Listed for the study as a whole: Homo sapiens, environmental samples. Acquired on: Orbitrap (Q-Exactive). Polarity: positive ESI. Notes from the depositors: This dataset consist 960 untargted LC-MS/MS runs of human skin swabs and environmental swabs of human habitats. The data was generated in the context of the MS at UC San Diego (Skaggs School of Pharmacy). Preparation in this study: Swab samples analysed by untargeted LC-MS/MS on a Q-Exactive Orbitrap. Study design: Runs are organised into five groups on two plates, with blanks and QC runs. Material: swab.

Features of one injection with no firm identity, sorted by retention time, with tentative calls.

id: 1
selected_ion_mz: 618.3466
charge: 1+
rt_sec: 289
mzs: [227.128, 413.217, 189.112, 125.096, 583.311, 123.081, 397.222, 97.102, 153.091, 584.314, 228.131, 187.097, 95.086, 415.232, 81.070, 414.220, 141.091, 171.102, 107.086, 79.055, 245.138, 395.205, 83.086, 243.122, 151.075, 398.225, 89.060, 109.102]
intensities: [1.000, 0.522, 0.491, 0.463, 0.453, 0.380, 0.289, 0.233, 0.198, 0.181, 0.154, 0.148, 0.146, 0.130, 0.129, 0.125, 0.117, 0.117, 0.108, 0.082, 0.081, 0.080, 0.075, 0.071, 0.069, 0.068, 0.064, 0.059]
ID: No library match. No confident formula. Losses from the precursor: H2O + NH3 to 583.311. Low-mass fragments fit 171.102 C9H15O3+, 141.091 C8H13O2+, 125.096 C8H13O+, 123.081 C8H11O+, 109.102 C8H13+, 107.086 C8H11+, 97.102 C7H13+, 95.086 C7H11+, 89.060 C4H9O2+, 83.086 C6H11+, 81.070 C6H9+, 79.055 C6H7+.

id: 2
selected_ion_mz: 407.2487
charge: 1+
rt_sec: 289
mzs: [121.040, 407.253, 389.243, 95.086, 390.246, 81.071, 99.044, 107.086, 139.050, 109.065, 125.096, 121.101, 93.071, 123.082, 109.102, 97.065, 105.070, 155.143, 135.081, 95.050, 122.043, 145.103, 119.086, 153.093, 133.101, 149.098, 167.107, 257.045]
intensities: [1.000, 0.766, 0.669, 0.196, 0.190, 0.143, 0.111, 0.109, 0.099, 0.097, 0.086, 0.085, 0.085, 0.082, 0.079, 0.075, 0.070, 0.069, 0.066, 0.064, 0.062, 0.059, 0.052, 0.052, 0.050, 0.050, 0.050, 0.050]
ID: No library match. No confident formula. Low-mass fragments fit 155.143 C10H19O+, 139.050 C6H7N2O2+, 135.081 C9H11O+, 133.101 C10H13+, 125.096 C8H13O+, 121.101 C9H13+, 119.086 C9H11+, 109.102 C8H13+, 109.065 C7H9O+, 107.086 C8H11+, 105.070 C8H9+, 99.044 C5H7O2+, 97.065 C6H9O+, 95.086 C7H11+, 95.050 C6H7O+, 81.071 C6H9+.

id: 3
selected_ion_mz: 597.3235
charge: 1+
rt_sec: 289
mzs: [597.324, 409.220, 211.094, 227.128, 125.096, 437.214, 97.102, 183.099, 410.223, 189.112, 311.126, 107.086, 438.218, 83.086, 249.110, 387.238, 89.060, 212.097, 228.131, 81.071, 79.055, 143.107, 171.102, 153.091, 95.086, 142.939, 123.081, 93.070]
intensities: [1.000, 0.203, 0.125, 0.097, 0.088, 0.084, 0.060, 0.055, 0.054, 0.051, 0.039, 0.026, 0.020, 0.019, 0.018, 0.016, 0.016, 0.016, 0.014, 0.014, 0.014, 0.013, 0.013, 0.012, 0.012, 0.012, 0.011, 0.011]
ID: Best ion formula, uncertain: C29H50NaO11+.
Peaks:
- 79.055 = C6H7+
- 81.071 = C6H9+
- 83.086 = C6H11+
- 89.060 = C4H9O2+
- 93.070 = C7H9+
- 95.086 = C7H11+
- 97.102 = C7H13+
- 107.086 = C8H11+
- 123.081 = C8H11O+
- 125.096 = C8H13O+
- 143.107 = C8H15O2+
- 153.091 = C9H13O2+
- 171.102 = C9H15O3+
- 183.099 = C8H16NaO3+
- 189.112 = C9H17O4+
- 211.094 = C9H16NaO4+
- 227.128 = C12H19O4+
- 249.110 = C12H18NaO4+
- 387.238 = C20H35O7+
- 409.220 = C20H34NaO7+
- 437.214 = C21H34NaO8+
- 597.324 = C29H50NaO11+ (precursor)

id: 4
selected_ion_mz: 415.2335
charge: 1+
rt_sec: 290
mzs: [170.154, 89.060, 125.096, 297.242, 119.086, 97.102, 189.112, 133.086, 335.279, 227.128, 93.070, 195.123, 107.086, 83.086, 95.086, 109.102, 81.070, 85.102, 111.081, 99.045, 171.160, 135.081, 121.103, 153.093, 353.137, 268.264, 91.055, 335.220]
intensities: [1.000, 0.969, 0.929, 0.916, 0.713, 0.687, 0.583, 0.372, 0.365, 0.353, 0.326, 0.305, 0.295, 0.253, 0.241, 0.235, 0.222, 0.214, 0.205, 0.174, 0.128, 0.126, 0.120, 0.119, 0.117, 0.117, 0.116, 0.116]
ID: Best ion formula, uncertain: C21H35O8+. This scan alone may not settle the call.
Peaks:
- 81.070 = C6H9+
- 83.086 = C6H11+
- 85.102 = C6H13+
- 89.060 = C4H9O2+
- 91.055 = C7H7+
- 93.070 = C7H9+
- 95.086 = C7H11+
- 97.102 = C7H13+
- 99.045 = C5H7O2+
- 107.086 = C8H11+
- 109.102 = C8H13+
- 111.081 = C7H11O+
- 119.086 = C9H11+
- 125.096 = C8H13O+
- 133.086 = C6H13O3+
- 135.081 = C9H11O+
- 189.112 = C9H17O4+
- 195.123 = C8H19O5+
- 227.128 = C12H19O4+
- 297.242 = C18H33O3+

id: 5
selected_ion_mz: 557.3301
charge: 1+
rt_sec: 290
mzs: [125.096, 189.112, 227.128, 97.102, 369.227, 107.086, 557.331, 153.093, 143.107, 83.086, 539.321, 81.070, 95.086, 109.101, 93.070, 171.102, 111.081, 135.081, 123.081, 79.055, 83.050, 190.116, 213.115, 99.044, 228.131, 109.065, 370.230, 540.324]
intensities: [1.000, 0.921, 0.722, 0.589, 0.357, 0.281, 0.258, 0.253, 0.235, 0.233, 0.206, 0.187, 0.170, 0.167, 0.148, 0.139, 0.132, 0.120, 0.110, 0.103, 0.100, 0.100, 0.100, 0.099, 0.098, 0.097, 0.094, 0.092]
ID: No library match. Candidate ion formulas, none certain: C29H49O10+ (92% of fragment height); C28H46N4NaO6+ (92% of fragment height). Assuming C29H49O10+: peaks explained: 539.321 C29H47O9+, 369.227 C20H33O6+, 227.128 C12H19O4+, 189.112 C9H17O4+, 171.102 C9H15O3+, 143.107 C8H15O2+, 135.081 C9H11O+, 125.096 C8H13O+, 123.081 C8H11O+, 111.081 C7H11O+, 109.101 C8H13+, 109.065 C7H9O+, 107.086 C8H11+, 99.044 C5H7O2+, 97.102 C7H13+, 95.086 C7H11+, 93.070 C7H9+, 83.086 C6H11+, 83.050 C5H7O+, 81.070 C6H9+, 79.055 C6H7+. Losses from the precursor: H2O to 539.321.

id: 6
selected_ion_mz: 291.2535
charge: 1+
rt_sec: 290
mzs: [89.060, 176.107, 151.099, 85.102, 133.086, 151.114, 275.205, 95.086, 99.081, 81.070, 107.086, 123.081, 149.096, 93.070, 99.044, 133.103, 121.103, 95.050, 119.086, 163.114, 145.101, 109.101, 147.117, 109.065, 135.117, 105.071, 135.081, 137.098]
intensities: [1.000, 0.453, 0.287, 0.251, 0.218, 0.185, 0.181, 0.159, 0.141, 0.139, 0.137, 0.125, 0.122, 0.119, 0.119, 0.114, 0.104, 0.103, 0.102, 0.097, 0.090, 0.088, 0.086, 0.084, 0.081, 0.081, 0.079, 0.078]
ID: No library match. No confident formula. Low-mass fragments fit 133.086 C6H13O3+, 89.060 C4H9O2+, 85.102 C6H13+, 81.070 C6H9+. Commonly read as 133.086 (polyethylene glycol unit), 89.060 (polyethylene glycol unit), though other structures fit.

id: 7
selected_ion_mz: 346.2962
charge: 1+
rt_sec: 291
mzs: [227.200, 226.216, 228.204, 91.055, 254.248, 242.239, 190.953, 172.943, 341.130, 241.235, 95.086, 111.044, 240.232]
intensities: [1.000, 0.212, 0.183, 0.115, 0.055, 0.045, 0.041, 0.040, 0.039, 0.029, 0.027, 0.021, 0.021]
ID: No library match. Candidate ion formulas, none certain: C19H40NO4+ (68% of fragment height). Low-mass fragments fit 91.055 C7H7+.

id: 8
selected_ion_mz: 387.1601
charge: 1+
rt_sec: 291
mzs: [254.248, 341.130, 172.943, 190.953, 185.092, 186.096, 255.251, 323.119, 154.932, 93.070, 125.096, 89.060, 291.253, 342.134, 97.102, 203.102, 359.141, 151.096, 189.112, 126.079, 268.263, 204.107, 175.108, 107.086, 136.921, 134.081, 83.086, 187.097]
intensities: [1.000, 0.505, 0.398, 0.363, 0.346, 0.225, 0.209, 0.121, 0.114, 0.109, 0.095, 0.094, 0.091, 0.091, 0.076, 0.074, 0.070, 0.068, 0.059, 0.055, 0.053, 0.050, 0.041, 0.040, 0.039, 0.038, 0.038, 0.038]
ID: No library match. No confident formula. Low-mass fragments fit 125.096 C8H13O+, 97.102 C7H13+, 93.070 C7H9+, 89.060 C4H9O2+.

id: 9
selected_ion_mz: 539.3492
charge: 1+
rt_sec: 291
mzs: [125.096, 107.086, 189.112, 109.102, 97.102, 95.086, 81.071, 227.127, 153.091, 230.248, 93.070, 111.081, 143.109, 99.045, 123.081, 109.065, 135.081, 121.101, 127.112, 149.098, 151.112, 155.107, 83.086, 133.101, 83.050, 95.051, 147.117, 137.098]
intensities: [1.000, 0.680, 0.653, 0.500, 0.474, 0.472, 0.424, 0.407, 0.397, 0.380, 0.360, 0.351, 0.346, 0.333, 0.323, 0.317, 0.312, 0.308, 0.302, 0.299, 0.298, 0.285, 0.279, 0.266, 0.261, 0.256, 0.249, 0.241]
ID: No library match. Candidate ion formulas, none certain: C32H47N2O5+ (91% of fragment height). Low-mass fragments fit 151.112 C10H15O+, 147.117 C11H15+, 135.081 C9H11O+, 133.101 C10H13+, 127.112 C8H15O+, 125.096 C8H13O+, 123.081 C8H11O+, 121.101 C9H13+, 111.081 C7H11O+, 109.102 C8H13+, 109.065 C7H9O+, 107.086 C8H11+, 99.045 C5H7O2+, 97.102 C7H13+, 95.086 C7H11+, 93.070 C7H9+, 83.086 C6H11+, 83.050 C5H7O+, 81.071 C6H9+.

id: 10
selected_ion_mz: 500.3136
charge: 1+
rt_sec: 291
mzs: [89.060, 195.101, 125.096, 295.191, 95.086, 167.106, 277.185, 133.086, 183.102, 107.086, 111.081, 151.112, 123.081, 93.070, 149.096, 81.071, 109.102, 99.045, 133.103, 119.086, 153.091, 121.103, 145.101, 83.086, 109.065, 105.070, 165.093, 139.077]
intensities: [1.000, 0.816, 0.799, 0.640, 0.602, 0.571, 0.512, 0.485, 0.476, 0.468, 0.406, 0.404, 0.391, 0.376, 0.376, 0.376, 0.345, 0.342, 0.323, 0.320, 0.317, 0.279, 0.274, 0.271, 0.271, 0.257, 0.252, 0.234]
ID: Best ion formula, uncertain: C26H47NO6P+. This ion alone may not settle the call.
Peaks:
- 81.071 = C6H9+
- 83.086 = C6H11+
- 93.070 = C7H9+
- 95.086 = C7H11+
- 99.045 = C5H7O2+
- 105.070 = C8H9+
- 107.086 = C8H11+
- 109.065 = C7H9O+
- 109.102 = C8H13+
- 111.081 = C7H11O+
- 119.086 = C9H11+
- 123.081 = C8H11O+
- 125.096 = C8H13O+
- 145.101 = C11H13+
- 149.096 = C10H13O+
- 151.112 = C10H15O+
- 153.091 = C9H13O2+
- 167.106 = C10H15O2+
- 183.102 = C10H15O3+
- 195.101 = C11H15O3+

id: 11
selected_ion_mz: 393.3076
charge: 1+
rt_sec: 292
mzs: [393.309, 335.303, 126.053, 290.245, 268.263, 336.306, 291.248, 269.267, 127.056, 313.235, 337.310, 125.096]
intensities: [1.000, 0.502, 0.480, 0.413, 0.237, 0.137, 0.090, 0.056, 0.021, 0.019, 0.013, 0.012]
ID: Likely Myristamidopropyl betaine, CCCCCCCCCCCCCC(=O)NCCC[N+](C)(C)CC(=O)[O-] or a close isomer (C21H42N2O3, [M+Na]+). Likely class: Carboxylic acids and derivatives.
Candidates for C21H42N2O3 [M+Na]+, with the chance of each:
- Myristamidopropyl betaine, CCCCCCCCCCCCCC(=O)NCCC[N+](C)(C)CC(=O)[O-], p=72%
- none of these, p=28%
Peaks:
- 126.053 = C4H9NNaO2+
- 268.263 = C17H34NO+
- 290.245 = C17H33NNaO+
- 335.303 = C19H40N2NaO+ (loss of C2H2O2)
- 393.309 = C21H42N2NaO3+ (precursor)

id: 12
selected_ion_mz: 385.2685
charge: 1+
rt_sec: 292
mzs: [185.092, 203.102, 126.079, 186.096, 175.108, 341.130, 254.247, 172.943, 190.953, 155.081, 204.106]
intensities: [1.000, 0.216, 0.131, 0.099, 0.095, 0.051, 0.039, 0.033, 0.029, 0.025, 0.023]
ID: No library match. Candidate ion formulas, none certain: C20H37N2O5+ (70% of fragment height).

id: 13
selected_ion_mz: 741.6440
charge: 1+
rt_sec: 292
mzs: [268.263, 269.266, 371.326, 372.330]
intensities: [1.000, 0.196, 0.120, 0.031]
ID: Best ion formula, uncertain: C42H85N4O6+.
Candidates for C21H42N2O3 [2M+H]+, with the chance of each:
- Myristamidopropyl betaine, CCCCCCCCCCCCCC(=O)NCCC[N+](C)(C)CC(=O)[O-], p=30%
- none of these, p=70%
Peaks:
- 268.263 = C17H34NO+
- 371.326 = C21H43N2O3+

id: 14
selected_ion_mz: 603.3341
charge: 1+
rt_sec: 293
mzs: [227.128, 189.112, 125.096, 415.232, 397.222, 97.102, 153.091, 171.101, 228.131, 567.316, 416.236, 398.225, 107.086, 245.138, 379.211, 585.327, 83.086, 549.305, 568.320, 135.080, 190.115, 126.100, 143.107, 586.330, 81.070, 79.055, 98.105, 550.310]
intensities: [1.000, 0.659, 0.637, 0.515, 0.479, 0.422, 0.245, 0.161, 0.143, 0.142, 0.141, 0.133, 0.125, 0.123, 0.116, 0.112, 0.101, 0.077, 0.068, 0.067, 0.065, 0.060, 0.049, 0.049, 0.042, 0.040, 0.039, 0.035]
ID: Best ion formula, uncertain: C30H51O12+.
Peaks:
- 79.055 = C6H7+
- 81.070 = C6H9+
- 83.086 = C6H11+
- 97.102 = C7H13+
- 107.086 = C8H11+
- 125.096 = C8H13O+
- 135.080 = C9H11O+
- 143.107 = C8H15O2+
- 153.091 = C9H13O2+
- 171.101 = C9H15O3+
- 189.112 = C9H17O4+
- 227.128 = C12H19O4+
- 245.138 = C12H21O5+
- 379.211 = C21H31O6+
- 397.222 = C21H33O7+
- 415.232 = C21H35O8+
- 549.305 = C30H45O9+ (loss of 3 H2O)
- 567.316 = C30H47O10+ (loss of 2 H2O)
- 585.327 = C30H49O11+ (loss of H2O)

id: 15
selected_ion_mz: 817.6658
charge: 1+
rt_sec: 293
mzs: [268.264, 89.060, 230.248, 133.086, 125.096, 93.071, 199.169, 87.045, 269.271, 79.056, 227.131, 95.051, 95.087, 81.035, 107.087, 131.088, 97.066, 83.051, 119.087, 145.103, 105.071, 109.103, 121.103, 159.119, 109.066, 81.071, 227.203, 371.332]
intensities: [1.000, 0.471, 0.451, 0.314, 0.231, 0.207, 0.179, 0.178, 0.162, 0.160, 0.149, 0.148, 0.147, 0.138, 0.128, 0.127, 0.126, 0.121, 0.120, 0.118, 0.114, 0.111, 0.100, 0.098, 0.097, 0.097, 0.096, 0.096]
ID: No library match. No confident formula. Low-mass fragments fit 133.086 C6H13O3+, 125.096 C8H13O+, 93.071 C7H9+, 89.060 C4H9O2+, 87.045 C4H7O2+. Commonly read as 133.086 (polyethylene glycol unit), 89.060 (polyethylene glycol unit), though other structures fit.

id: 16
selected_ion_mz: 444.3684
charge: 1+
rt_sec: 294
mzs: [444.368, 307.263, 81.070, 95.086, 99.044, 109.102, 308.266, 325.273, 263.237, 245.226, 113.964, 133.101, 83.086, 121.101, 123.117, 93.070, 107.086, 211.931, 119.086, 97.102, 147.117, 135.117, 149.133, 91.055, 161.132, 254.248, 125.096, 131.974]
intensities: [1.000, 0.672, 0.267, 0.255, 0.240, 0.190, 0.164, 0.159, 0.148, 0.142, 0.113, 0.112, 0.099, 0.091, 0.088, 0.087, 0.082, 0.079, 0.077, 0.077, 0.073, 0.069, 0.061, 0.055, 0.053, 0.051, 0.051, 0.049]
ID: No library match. Candidate ion formulas, none certain: C25H50NO5+ (66% of fragment height). Low-mass fragments fit 161.132 C12H17+, 149.133 C11H17+, 147.117 C11H15+, 135.117 C10H15+, 133.101 C10H13+, 125.096 C8H13O+, 123.117 C9H15+, 121.101 C9H13+, 119.086 C9H11+, 109.102 C8H13+, 107.086 C8H11+, 99.044 C5H7O2+, 97.102 C7H13+, 95.086 C7H11+, 93.070 C7H9+, 91.055 C7H7+, 83.086 C6H11+, 81.070 C6H9+.

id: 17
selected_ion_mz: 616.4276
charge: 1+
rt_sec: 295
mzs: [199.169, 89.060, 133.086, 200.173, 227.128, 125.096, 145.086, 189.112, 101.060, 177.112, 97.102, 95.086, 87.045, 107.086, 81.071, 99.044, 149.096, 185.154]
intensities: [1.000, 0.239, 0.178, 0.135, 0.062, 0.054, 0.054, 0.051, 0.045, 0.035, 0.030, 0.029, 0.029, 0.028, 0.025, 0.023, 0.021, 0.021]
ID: Likely formula C29H58O12 ([M+NH4]+, ion C29H62NO12+). This scan alone may not settle the call.
Candidates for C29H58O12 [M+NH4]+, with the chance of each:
- CCCCCCCCC(=O)OCCOCCOCCOCCOCCOCCOCCOCCOCCOCCO, p=45%
- none of these, p=55%
Peaks:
- 89.060 = C4H9O2+
- 101.060 = C5H9O2+
- 125.096 = C8H13O+
- 133.086 = C6H13O3+
- 145.086 = C7H13O3+
- 189.112 = C9H17O4+
- 199.169 = C12H23O2+
- 227.128 = C12H19O4+

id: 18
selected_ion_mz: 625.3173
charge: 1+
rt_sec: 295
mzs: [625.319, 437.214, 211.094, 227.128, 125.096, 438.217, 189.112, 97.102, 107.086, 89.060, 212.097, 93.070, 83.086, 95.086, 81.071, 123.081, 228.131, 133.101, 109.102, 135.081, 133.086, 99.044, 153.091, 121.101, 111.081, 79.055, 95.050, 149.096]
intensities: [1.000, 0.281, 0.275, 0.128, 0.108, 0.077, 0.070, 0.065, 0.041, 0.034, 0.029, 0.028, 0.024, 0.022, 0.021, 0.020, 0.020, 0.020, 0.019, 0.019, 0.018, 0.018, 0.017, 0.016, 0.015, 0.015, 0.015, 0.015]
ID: Best ion formula, uncertain: C30H50NaO12+.
Peaks:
- 79.055 = C6H7+
- 81.071 = C6H9+
- 83.086 = C6H11+
- 89.060 = C4H9O2+
- 93.070 = C7H9+
- 95.050 = C6H7O+
- 95.086 = C7H11+
- 97.102 = C7H13+
- 99.044 = C5H7O2+
- 107.086 = C8H11+
- 109.102 = C8H13+
- 111.081 = C7H11O+
- 121.101 = C9H13+
- 123.081 = C8H11O+
- 125.096 = C8H13O+
- 133.086 = C6H13O3+
- 133.101 = C10H13+
- 135.081 = C9H11O+
- 149.096 = C10H13O+
- 153.091 = C9H13O2+
- 189.112 = C9H17O4+
- 211.094 = C9H16NaO4+
- 227.128 = C12H19O4+
- 437.214 = C21H34NaO8+
- 625.319 = C30H50NaO12+ (precursor)

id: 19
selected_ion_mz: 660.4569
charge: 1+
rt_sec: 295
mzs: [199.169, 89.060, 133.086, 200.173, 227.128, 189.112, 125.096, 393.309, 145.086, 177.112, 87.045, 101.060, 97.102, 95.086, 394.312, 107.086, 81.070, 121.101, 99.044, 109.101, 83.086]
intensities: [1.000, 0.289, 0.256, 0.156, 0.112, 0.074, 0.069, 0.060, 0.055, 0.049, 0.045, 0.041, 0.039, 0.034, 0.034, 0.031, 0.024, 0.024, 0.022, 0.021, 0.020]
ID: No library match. Candidate ion formulas, none certain: C35H67NO8P+ (90% of fragment height). Low-mass fragments fit 145.086 C7H13O3+, 133.086 C6H13O3+, 125.096 C8H13O+, 89.060 C4H9O2+. Commonly read as 133.086 (polyethylene glycol unit), 89.060 (polyethylene glycol unit), though other structures fit.
